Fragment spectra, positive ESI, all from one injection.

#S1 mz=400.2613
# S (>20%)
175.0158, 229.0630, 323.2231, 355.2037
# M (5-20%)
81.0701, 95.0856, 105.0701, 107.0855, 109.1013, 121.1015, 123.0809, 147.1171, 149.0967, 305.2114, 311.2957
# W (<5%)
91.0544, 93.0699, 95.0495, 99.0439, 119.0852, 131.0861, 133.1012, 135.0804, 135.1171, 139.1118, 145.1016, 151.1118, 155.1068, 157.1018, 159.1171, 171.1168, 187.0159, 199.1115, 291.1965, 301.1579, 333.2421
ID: Tentatively CCOP(=O)(OCC)C(c1cc(C(C)(C)C)c(O)c(C(C)(C)C)c1)N(C)C (C21H38NO4P, [M+H]+). tR 641 s.
Peaks: m/z 355.2037 C19H32O4P+ (C2H7N lost) | m/z 229.0630 C10H14O4P+ (C11H25N lost) | m/z 199.1115 C14H15O+ | m/z 175.0158 C6H8O4P+ | m/z 171.1168 C13H15+ | m/z 159.1171 C12H15+ | m/z 157.1018 C12H13+ | m/z 149.0967 C10H13O+ | m/z 147.1171 C11H15+ | m/z 139.1118 C9H15O+ | m/z 135.1171 C10H15+ | m/z 135.0804 C9H11O+ | m/z 123.0809 C8H11O+ | m/z 121.1015 C9H13+ | m/z 119.0852 C9H11+ | m/z 109.1013 C8H13+ | m/z 107.0855 C8H11+ | m/z 105.0701 C8H9+ | m/z 95.0856 C7H11+ | m/z 93.0699 C7H9+ | m/z 81.0701 C6H9+
Possible structures for C21H38NO4P [M+H]+ (probability): CCOP(=O)(OCC)C(c1cc(C(C)(C)C)c(O)c(C(C)(C)C)c1)N(C)C, p=51% | none of these, p=49%

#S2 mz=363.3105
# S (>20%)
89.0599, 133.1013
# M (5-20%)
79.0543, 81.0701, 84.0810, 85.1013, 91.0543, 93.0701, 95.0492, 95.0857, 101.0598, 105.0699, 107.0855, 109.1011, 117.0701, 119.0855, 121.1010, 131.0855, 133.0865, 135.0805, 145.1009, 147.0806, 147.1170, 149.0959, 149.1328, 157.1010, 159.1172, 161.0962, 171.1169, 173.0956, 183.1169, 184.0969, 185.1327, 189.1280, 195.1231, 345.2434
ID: Small ions: 159.1172 C12H15+, 157.1010 C12H13+, 149.1328 C11H17+, 149.0959 C10H13O+, 147.1170 C11H15+, 135.0805 C9H11O+, 131.0855 C10H11+, 121.1010 C9H13+, 119.0855 C9H11+, 117.0701 C9H9+, 109.1011 C8H13+, 107.0855 C8H11+, 105.0699 C8H9+, 101.0598 C5H9O2+, 95.0857 C7H11+, 95.0492 C6H7O+, 93.0701 C7H9+, 91.0543 C7H7+, 89.0599 C4H9O2+, 85.1013 C6H13+, 84.0810 C5H10N+, 81.0701 C6H9+, 79.0543 C6H7+. Often a marker: 89.0599 (polyethylene glycol unit); isomers are possible. tR 644 s.

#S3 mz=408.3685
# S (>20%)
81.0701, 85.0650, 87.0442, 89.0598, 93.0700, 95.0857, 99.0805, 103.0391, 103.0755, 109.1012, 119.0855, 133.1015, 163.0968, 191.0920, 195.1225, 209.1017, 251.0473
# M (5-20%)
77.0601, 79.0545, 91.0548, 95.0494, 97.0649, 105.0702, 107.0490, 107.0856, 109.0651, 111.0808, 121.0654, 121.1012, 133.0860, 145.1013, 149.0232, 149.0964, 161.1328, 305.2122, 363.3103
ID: Likely formula C22H46O5 ([M+NH4]+, ion C22H50NO5+). A better scan would help confirm this. tR 647 s.
Peaks: m/z 363.3103 C20H43O5+ (C2H7N lost) | m/z 195.1225 C8H19O5+ | m/z 163.0968 C7H15O4+ | m/z 161.1328 C12H17+ | m/z 149.0964 C10H13O+ | m/z 121.1012 C9H13+ | m/z 121.0654 C8H9O+ | m/z 119.0855 C9H11+ | m/z 111.0808 C7H11O+ | m/z 109.1012 C8H13+ | m/z 109.0651 C7H9O+ | m/z 107.0856 C8H11+ | m/z 107.0490 C7H7O+ | m/z 105.0702 C8H9+ | m/z 103.0755 C5H11O2+ | m/z 103.0391 C4H7O3+ | m/z 99.0805 C6H11O+ | m/z 97.0649 C6H9O+ | m/z 95.0857 C7H11+ | m/z 95.0494 C6H7O+ | m/z 93.0700 C7H9+ | m/z 91.0548 C7H7+ | m/z 87.0442 C4H7O2+ | m/z 85.0650 C5H9O+ | m/z 81.0701 C6H9+ | m/z 79.0545 C6H7+ | m/z 77.0601 C3H9O2+
Possible structures for C22H46O5 [M+NH4]+ (probability): 2-[2-[2-(2-tetradecoxyethoxy)ethoxy]ethoxy]ethanol, CCCCCCCCCCCCCCOCCOCCOCCOCCO, p=27% | none of these, p=73%

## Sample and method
Source given for the study: Ocean Environmental Samples
Instrument: Q Exactive
Study design: Environmental ocean samples from the California Current Ecosystem P2107 cruise were analysed by untargeted LC-MS as part of a colimitation study. Runs include field samples, blanks, pooled QC and domoic acid-related standards.
Method: Q Exactive
Data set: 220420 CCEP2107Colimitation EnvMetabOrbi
